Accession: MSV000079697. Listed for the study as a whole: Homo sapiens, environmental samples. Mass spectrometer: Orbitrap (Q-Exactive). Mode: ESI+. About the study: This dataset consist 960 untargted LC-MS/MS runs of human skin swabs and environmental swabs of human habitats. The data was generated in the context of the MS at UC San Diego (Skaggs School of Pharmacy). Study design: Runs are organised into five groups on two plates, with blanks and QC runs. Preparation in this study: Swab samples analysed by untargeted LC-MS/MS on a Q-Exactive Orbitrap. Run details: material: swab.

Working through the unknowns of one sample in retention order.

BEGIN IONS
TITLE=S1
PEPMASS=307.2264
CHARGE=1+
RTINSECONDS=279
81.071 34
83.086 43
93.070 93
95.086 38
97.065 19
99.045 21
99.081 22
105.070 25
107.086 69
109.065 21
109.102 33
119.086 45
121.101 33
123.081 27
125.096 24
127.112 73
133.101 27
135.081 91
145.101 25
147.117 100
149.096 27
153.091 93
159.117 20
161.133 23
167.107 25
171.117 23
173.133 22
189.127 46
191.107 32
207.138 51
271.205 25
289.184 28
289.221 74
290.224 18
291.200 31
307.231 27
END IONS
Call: Ion C19H31O3+, likely [M+H]+ of C19H30O3; structure open. Estimated probability 0.80.
Annotated peaks: m/z 81.071 C6H9+; m/z 83.086 C6H11+; m/z 93.070 C7H9+; m/z 95.086 C7H11+; m/z 97.065 C6H9O+; m/z 99.045 C5H7O2+; m/z 99.081 C6H11O+; m/z 105.070 C8H9+; m/z 107.086 C8H11+; m/z 109.065 C7H9O+ loss of C12H22O2; m/z 109.102 C8H13+ loss of C11H18O3; m/z 119.086 C9H11+ loss of C10H20O3; m/z 121.101 C9H13+ loss of C10H18O3; m/z 125.096 C8H13O+ loss of C11H18O2; m/z 127.112 C8H15O+ loss of C11H16O2; m/z 133.101 C10H13+ loss of C9H18O3; m/z 135.081 C9H11O+ loss of C10H20O2; m/z 145.101 C11H13+ loss of C8H18O3; m/z 147.117 C11H15+ loss of C8H16O3; m/z 149.096 C10H13O+ loss of C9H18O2; m/z 153.091 C9H13O2+ loss of C10H18O; m/z 159.117 C12H15+ loss of C7H16O3; m/z 161.133 C12H17+ loss of C7H14O3; m/z 167.107 C10H15O2+ loss of C9H16O; m/z 173.133 C13H17+ loss of C6H14O3; m/z 189.127 C13H17O+ loss of C6H14O2; m/z 191.107 C12H15O2+ loss of C7H16O; m/z 207.138 C13H19O2+ loss of C6H12O; m/z 271.205 C19H27O+ loss of 2 H2O

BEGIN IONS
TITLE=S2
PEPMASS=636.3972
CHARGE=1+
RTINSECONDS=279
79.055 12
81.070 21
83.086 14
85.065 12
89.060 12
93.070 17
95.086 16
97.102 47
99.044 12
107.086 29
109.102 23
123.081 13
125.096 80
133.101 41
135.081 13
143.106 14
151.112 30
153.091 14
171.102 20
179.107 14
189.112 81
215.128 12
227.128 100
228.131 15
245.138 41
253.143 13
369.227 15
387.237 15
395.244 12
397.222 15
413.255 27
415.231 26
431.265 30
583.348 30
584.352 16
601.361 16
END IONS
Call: Tentative composition C31H58NO12+.
Annotated peaks: m/z 79.055 C6H7+; m/z 81.070 C6H9+; m/z 83.086 C6H11+; m/z 85.065 C5H9O+; m/z 89.060 C4H9O2+; m/z 93.070 C7H9+; m/z 95.086 C7H11+; m/z 97.102 C7H13+; m/z 99.044 C5H7O2+; m/z 107.086 C8H11+; m/z 109.102 C8H13+; m/z 125.096 C8H13O+; m/z 133.101 C10H13+; m/z 135.081 C9H11O+; m/z 143.106 C8H15O2+; m/z 151.112 C10H15O+; m/z 153.091 C9H13O2+; m/z 171.102 C9H15O3+; m/z 179.107 C11H15O2+; m/z 189.112 C9H17O4+; m/z 215.128 C11H19O4+; m/z 227.128 C12H19O4+; m/z 245.138 C12H21O5+; m/z 253.143 C14H21O4+; m/z 369.227 C20H33O6+; m/z 387.237 C20H35O7+; m/z 413.255 C22H37O7+; m/z 431.265 C22H39O8+; m/z 583.348 C31H51O10+ loss of 2 H2O + NH3; m/z 601.361 C31H53O11+ loss of H2O + NH3

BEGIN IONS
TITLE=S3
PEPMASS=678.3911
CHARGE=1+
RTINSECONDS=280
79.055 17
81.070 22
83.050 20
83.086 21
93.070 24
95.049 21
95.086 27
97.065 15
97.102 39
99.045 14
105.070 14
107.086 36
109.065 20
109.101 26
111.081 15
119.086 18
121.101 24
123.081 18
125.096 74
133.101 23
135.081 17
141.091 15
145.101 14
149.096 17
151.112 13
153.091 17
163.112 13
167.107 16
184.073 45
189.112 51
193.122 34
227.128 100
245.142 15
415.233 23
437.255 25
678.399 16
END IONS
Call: By mass alone: 163.112 C11H15O+, 151.112 C10H15O+, 149.096 C10H13O+, 145.101 C11H13+, 141.091 C8H13O2+, 135.081 C9H11O+, 133.101 C10H13+, 125.096 C8H13O+, 121.101 C9H13+, 119.086 C9H11+, 111.081 C7H11O+, 109.101 C8H13+, 109.065 C7H9O+, 107.086 C8H11+, 105.070 C8H9+, 99.045 C5H7O2+, 97.102 C7H13+, 97.065 C6H9O+, 95.086 C7H11+, 95.049 C6H7O+, 93.070 C7H9+, 83.086 C6H11+, 83.050 C5H7O+, 81.070 C6H9+, 79.055 C6H7+. No confident formula. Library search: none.

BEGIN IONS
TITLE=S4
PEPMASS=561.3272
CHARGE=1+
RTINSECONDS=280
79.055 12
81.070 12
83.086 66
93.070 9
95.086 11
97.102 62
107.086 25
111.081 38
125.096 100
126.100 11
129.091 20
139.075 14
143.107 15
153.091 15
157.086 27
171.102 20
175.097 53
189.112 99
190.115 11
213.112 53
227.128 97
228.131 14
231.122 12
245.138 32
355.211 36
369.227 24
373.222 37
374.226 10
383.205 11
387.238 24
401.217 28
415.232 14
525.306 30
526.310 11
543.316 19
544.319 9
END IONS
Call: Tentative composition C28H49O11+.
Annotated peaks: m/z 79.055 C6H7+; m/z 81.070 C6H9+; m/z 83.086 C6H11+; m/z 93.070 C7H9+; m/z 95.086 C7H11+; m/z 97.102 C7H13+; m/z 107.086 C8H11+; m/z 111.081 C7H11O+; m/z 125.096 C8H13O+; m/z 129.091 C7H13O2+; m/z 139.075 C8H11O2+; m/z 143.107 C8H15O2+; m/z 153.091 C9H13O2+; m/z 157.086 C8H13O3+; m/z 171.102 C9H15O3+; m/z 175.097 C8H15O4+; m/z 189.112 C9H17O4+; m/z 213.112 C11H17O4+; m/z 227.128 C12H19O4+; m/z 231.122 C11H19O5+; m/z 245.138 C12H21O5+; m/z 355.211 C19H31O6+; m/z 369.227 C20H33O6+ loss of C8H16O5; m/z 373.222 C19H33O7+ loss of C9H16O4; m/z 383.205 C20H31O7+ loss of C8H18O4; m/z 387.238 C20H35O7+ loss of C8H14O4; m/z 401.217 C20H33O8+ loss of C8H16O3; m/z 415.232 C21H35O8+ loss of C7H14O3; m/z 525.306 C28H45O9+ loss of 2 H2O; m/z 543.316 C28H47O10+ loss of H2O

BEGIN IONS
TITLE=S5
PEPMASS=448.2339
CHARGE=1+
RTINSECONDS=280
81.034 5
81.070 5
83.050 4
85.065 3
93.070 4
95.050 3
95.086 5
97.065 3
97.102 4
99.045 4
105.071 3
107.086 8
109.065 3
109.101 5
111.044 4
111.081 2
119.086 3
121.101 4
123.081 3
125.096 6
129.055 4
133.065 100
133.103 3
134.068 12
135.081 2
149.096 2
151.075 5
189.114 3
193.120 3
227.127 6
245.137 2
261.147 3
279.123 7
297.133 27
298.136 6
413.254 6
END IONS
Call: Ion C24H34NO7+, likely [M+NH4]+ of C24H30O7; structure open. Estimated probability 0.86.
Annotated peaks: m/z 81.034 C5H5O+; m/z 81.070 C6H9+; m/z 93.070 C7H9+; m/z 95.086 C7H11+; m/z 107.086 C8H11+; m/z 109.101 C8H13+; m/z 125.096 C8H13O+; m/z 129.055 C6H9O3+; m/z 133.065 C9H9O+; m/z 151.075 C9H11O2+; m/z 227.127 C12H19O4+; m/z 279.123 C15H19O5+ loss of C9H15NO2; m/z 297.133 C15H21O6+ loss of C9H13NO

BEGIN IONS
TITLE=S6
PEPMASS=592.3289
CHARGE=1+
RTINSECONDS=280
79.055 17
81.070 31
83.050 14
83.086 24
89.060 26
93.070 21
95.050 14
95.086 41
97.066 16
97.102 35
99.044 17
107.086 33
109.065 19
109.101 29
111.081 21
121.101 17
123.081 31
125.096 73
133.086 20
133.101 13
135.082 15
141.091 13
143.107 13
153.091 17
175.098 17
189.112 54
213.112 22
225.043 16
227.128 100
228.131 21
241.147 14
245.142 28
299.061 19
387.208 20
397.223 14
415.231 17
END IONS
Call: By mass alone: 143.107 C8H15O2+, 141.091 C8H13O2+, 133.101 C10H13+, 133.086 C6H13O3+, 125.096 C8H13O+, 121.101 C9H13+, 111.081 C7H11O+, 109.101 C8H13+, 109.065 C7H9O+, 107.086 C8H11+, 99.044 C5H7O2+, 97.102 C7H13+, 95.086 C7H11+, 95.050 C6H7O+, 93.070 C7H9+, 89.060 C4H9O2+, 83.086 C6H11+, 83.050 C5H7O+, 81.070 C6H9+, 79.055 C6H7+. Possible markers: 133.086 (polyethylene glycol unit), 89.060 (polyethylene glycol unit). Ranked ion formulas (unconfirmed): C32H50NO7S+ (96% of fragment height). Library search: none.

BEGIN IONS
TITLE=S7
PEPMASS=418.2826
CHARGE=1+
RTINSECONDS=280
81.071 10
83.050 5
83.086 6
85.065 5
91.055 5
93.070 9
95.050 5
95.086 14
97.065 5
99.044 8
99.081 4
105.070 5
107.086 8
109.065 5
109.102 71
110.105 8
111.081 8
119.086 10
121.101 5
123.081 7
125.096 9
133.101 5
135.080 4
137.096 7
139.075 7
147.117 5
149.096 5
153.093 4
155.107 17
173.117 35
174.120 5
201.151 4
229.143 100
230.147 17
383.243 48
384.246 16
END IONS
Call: By mass alone: 173.117 C9H17O3+, 155.107 C9H15O2+, 137.096 C9H13O+, 133.101 C10H13+, 125.096 C8H13O+, 119.086 C9H11+, 111.081 C7H11O+, 109.102 C8H13+, 109.065 C7H9O+, 107.086 C8H11+, 99.044 C5H7O2+, 97.065 C6H9O+, 95.086 C7H11+, 95.050 C6H7O+, 93.070 C7H9+, 91.055 C7H7+, 85.065 C5H9O+, 83.086 C6H11+, 81.071 C6H9+. No confident formula. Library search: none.

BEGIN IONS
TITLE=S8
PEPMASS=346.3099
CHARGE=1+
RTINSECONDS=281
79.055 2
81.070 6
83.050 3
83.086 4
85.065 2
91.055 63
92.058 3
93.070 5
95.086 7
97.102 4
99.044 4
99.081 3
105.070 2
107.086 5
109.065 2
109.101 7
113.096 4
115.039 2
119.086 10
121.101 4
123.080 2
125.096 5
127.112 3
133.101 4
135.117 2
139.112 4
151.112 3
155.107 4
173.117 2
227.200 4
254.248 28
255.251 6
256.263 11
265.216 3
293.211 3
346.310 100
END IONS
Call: Ion C23H40NO+, likely [M]+ of C23H40NO; structure open. Estimated probability 0.81.
Ranked candidates for C23H40NO [M]+: CC(=O)CCCCCCCCCCCC[N+](C)(C)Cc1ccccc1: 0.25; not listed: 0.75
Annotated peaks: m/z 81.070 C6H9+; m/z 83.050 C5H7O+; m/z 83.086 C6H11+; m/z 91.055 C7H7+; m/z 93.070 C7H9+; m/z 95.086 C7H11+; m/z 97.102 C7H13+; m/z 99.081 C6H11O+; m/z 107.086 C8H11+; m/z 109.101 C8H13+; m/z 113.096 C7H13O+; m/z 119.086 C9H11+; m/z 121.101 C9H13+; m/z 125.096 C8H13O+; m/z 127.112 C8H15O+; m/z 133.101 C10H13+; m/z 139.112 C9H15O+; m/z 151.112 C10H15O+ loss of C13H25N; m/z 254.248 C16H32NO+ loss of C7H8; m/z 256.263 C16H34NO+ loss of C7H6; m/z 346.310 precursor

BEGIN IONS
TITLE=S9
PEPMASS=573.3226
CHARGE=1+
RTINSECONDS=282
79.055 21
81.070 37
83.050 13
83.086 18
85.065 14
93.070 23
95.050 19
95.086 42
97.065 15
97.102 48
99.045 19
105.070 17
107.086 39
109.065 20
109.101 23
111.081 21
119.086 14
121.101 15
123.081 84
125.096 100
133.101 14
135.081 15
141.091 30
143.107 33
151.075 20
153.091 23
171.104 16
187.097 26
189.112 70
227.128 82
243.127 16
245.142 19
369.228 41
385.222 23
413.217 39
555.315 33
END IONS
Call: Tentative composition C25H45N6O9+. The call may need more than this one scan. Estimated probability 0.57.
Annotated peaks: m/z 79.055 C6H7+; m/z 81.070 C6H9+; m/z 83.050 C5H7O+; m/z 83.086 C6H11+; m/z 85.065 C5H9O+; m/z 93.070 C7H9+; m/z 95.050 C6H7O+; m/z 95.086 C7H11+; m/z 97.065 C6H9O+; m/z 97.102 C7H13+; m/z 99.045 C5H7O2+; m/z 105.070 C8H9+; m/z 107.086 C8H11+; m/z 109.065 C7H9O+; m/z 109.101 C8H13+; m/z 111.081 C7H11O+; m/z 119.086 C9H11+; m/z 121.101 C9H13+; m/z 125.096 C8H13O+; m/z 133.101 C10H13+; m/z 135.081 C9H11O+; m/z 141.091 C8H13O2+; m/z 143.107 C8H15O2+; m/z 151.075 C9H11O2+; m/z 153.091 C9H13O2+; m/z 171.104 C12H13N+•; m/z 187.097 C9H15O4+; m/z 189.112 C9H17O4+; m/z 227.128 C12H19O4+; m/z 245.142 C15H19NO2+•; m/z 369.228 C20H33O6+; m/z 385.222 C20H33O7+ loss of C5H12N6O2; m/z 413.217 C21H33O8+ loss of C4H12N6O; m/z 555.315 C25H43N6O8+ loss of H2O

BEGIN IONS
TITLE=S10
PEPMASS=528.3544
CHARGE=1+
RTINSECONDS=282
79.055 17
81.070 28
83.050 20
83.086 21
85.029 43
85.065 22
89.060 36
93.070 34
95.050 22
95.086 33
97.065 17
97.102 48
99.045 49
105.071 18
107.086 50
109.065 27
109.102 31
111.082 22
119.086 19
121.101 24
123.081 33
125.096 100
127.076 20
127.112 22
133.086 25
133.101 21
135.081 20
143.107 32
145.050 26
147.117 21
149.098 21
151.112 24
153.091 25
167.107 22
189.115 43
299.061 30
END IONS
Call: Tentative composition C28H50NO8+. This scan alone may not settle the call. Estimated probability 0.75.
Annotated peaks: m/z 79.055 C6H7+; m/z 81.070 C6H9+; m/z 83.050 C5H7O+; m/z 83.086 C6H11+; m/z 85.029 C4H5O2+; m/z 85.065 C5H9O+; m/z 93.070 C7H9+; m/z 95.050 C6H7O+; m/z 95.086 C7H11+; m/z 97.065 C6H9O+; m/z 97.102 C7H13+; m/z 99.045 C5H7O2+; m/z 107.086 C8H11+; m/z 109.065 C7H9O+; m/z 109.102 C8H13+; m/z 119.086 C9H11+; m/z 121.101 C9H13+; m/z 125.096 C8H13O+; m/z 127.076 C7H11O2+; m/z 127.112 C8H15O+; m/z 133.101 C10H13+; m/z 135.081 C9H11O+; m/z 143.107 C8H15O2+; m/z 145.050 C6H9O4+; m/z 147.117 C11H15+; m/z 151.112 C10H15O+; m/z 153.091 C9H13O2+; m/z 167.107 C10H15O2+; m/z 189.115 C12H15NO+•

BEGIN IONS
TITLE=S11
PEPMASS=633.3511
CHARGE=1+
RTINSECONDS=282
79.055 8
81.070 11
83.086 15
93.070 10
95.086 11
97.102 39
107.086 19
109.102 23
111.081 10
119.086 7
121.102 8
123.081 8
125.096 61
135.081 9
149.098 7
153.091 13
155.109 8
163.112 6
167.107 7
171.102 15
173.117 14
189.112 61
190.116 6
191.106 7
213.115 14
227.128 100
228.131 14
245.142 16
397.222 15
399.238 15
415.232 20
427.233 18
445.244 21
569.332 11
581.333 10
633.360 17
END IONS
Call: By mass alone: 173.117 C9H17O3+, 171.102 C9H15O3+, 163.112 C11H15O+, 135.081 C9H11O+, 125.096 C8H13O+, 121.102 C9H13+, 119.086 C9H11+, 111.081 C7H11O+, 109.102 C8H13+, 107.086 C8H11+, 97.102 C7H13+, 95.086 C7H11+, 93.070 C7H9+, 83.086 C6H11+, 81.070 C6H9+, 79.055 C6H7+. No confident formula. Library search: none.

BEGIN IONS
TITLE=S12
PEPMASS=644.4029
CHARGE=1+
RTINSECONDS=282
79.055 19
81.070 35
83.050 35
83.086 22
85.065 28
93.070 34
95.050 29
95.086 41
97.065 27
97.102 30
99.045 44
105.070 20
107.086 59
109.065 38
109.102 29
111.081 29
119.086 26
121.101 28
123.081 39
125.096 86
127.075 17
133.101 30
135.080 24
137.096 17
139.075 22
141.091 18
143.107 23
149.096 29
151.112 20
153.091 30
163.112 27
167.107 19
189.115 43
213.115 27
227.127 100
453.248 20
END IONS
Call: By mass alone: 163.112 C11H15O+, 151.112 C10H15O+, 149.096 C10H13O+, 143.107 C8H15O2+, 141.091 C8H13O2+, 137.096 C9H13O+, 135.080 C9H11O+, 133.101 C10H13+, 127.075 C7H11O2+, 125.096 C8H13O+, 121.101 C9H13+, 119.086 C9H11+, 111.081 C7H11O+, 109.102 C8H13+, 109.065 C7H9O+, 107.086 C8H11+, 105.070 C8H9+, 99.045 C5H7O2+, 97.102 C7H13+, 97.065 C6H9O+, 95.086 C7H11+, 95.050 C6H7O+, 93.070 C7H9+, 85.065 C5H9O+, 83.086 C6H11+, 83.050 C5H7O+, 81.070 C6H9+, 79.055 C6H7+. No confident formula. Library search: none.

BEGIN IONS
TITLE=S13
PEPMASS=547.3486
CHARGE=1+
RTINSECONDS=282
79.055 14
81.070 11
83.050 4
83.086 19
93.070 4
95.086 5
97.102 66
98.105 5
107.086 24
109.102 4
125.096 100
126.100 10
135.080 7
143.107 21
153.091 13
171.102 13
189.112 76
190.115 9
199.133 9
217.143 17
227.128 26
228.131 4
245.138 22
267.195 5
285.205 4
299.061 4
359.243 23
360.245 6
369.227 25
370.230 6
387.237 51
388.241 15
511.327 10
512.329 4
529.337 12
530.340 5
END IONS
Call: Ion C28H51O10+, likely [M+H]+ of C28H50O10; structure open. Estimated probability 0.85.
Annotated peaks: m/z 79.055 C6H7+; m/z 81.070 C6H9+; m/z 83.050 C5H7O+; m/z 83.086 C6H11+; m/z 95.086 C7H11+; m/z 97.102 C7H13+; m/z 107.086 C8H11+; m/z 109.102 C8H13+; m/z 125.096 C8H13O+; m/z 135.080 C9H11O+; m/z 143.107 C8H15O2+; m/z 153.091 C9H13O2+; m/z 171.102 C9H15O3+; m/z 189.112 C9H17O4+; m/z 199.133 C11H19O3+; m/z 217.143 C11H21O4+; m/z 227.128 C12H19O4+; m/z 245.138 C12H21O5+; m/z 267.195 C16H27O3+; m/z 359.243 C19H35O6+ loss of C9H16O4; m/z 369.227 C20H33O6+ loss of C8H18O4; m/z 387.237 C20H35O7+ loss of C8H16O3; m/z 511.327 C28H47O8+ loss of 2 H2O; m/z 529.337 C28H49O9+ loss of H2O

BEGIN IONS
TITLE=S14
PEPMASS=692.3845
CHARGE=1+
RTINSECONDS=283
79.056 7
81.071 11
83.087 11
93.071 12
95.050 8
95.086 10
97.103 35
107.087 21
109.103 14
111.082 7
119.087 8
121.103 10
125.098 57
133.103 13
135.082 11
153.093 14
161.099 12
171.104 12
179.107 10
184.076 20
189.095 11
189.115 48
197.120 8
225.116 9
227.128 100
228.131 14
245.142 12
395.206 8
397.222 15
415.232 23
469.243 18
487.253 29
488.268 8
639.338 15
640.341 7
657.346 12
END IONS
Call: Tentative composition C33H58NO14+. This scan alone may not settle the call. Estimated probability 0.81.
Annotated peaks: m/z 95.050 C6H7O+; m/z 95.086 C7H11+; m/z 171.104 C12H13N+•; m/z 179.107 C11H15O2+; m/z 184.076 C12H10NO+; m/z 189.115 C12H15NO+•; m/z 227.128 C12H19O4+; m/z 395.206 C21H31O7+; m/z 397.222 C21H33O7+; m/z 415.232 C21H35O8+; m/z 469.243 C24H37O9+; m/z 487.253 C24H39O10+; m/z 639.338 C33H51O12+ loss of 2 H2O + NH3

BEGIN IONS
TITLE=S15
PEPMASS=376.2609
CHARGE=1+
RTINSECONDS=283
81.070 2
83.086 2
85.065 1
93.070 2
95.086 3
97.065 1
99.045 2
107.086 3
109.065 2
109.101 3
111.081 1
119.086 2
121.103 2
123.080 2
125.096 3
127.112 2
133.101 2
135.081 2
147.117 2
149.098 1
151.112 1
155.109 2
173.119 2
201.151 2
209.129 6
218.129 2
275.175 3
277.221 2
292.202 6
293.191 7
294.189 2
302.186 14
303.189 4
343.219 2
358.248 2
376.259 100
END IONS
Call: Ion C21H34N3O3+, likely [M+H]+ of C21H33N3O3; structure open. This scan alone may not settle the call. Estimated probability 0.76.
Ranked candidates for C21H33N3O3 [M+H]+: CC(C)(C)C(=O)Nc1cc(NC(=O)C(C)(C)C)cc(NC(=O)C(C)(C)C)c1: 0.31; not listed: 0.69
Annotated peaks: m/z 81.070 C6H9+; m/z 83.086 C6H11+; m/z 85.065 C5H9O+; m/z 93.070 C7H9+; m/z 95.086 C7H11+; m/z 97.065 C6H9O+; m/z 99.045 C5H7O2+; m/z 107.086 C8H11+; m/z 109.065 C7H9O+; m/z 109.101 C8H13+; m/z 111.081 C7H11O+; m/z 119.086 C9H11+; m/z 125.096 C8H13O+; m/z 127.112 C8H15O+; m/z 133.101 C10H13+; m/z 135.081 C9H11O+; m/z 147.117 C11H15+; m/z 151.112 C10H15O+; m/z 173.119 C12H15N+•; m/z 201.151 C14H19N+•; m/z 209.129 C11H17N2O2+ loss of C10H17NO; m/z 218.129 C12H16N3O+ loss of C9H18O2; m/z 275.175 C16H23N2O2+ loss of C5H11NO; m/z 292.202 C16H26N3O2+ loss of C5H8O; m/z 302.186 C17H24N3O2+ loss of C4H10O; m/z 376.259 precursor

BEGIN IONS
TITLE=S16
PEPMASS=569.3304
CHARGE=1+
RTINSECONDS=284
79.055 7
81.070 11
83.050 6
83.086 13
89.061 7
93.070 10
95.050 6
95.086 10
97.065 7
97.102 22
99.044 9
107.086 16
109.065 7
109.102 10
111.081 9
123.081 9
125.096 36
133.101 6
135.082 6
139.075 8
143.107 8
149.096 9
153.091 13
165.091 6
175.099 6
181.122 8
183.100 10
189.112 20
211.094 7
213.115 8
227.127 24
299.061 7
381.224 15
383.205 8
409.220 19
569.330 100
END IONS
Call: Tentative composition C28H50NaO10+.
Annotated peaks: m/z 79.055 C6H7+; m/z 81.070 C6H9+; m/z 83.050 C5H7O+; m/z 83.086 C6H11+; m/z 93.070 C7H9+; m/z 95.050 C6H7O+; m/z 95.086 C7H11+; m/z 97.065 C6H9O+; m/z 97.102 C7H13+; m/z 99.044 C5H7O2+; m/z 107.086 C8H11+; m/z 109.065 C7H9O+; m/z 109.102 C8H13+; m/z 111.081 C7H11O+; m/z 125.096 C8H13O+; m/z 133.101 C10H13+; m/z 139.075 C8H11O2+; m/z 143.107 C8H15O2+; m/z 149.096 C10H13O+; m/z 153.091 C9H13O2+; m/z 165.091 C10H13O2+; m/z 181.122 C11H17O2+; m/z 183.100 C8H16NaO3+; m/z 189.112 C9H17O4+; m/z 211.094 C9H16NaO4+; m/z 227.127 C12H19O4+; m/z 381.224 C19H34NaO6+ loss of C9H16O4; m/z 383.205 C18H32NaO7+ loss of C10H18O3; m/z 409.220 C20H34NaO7+ loss of C8H16O3; m/z 569.330 precursor
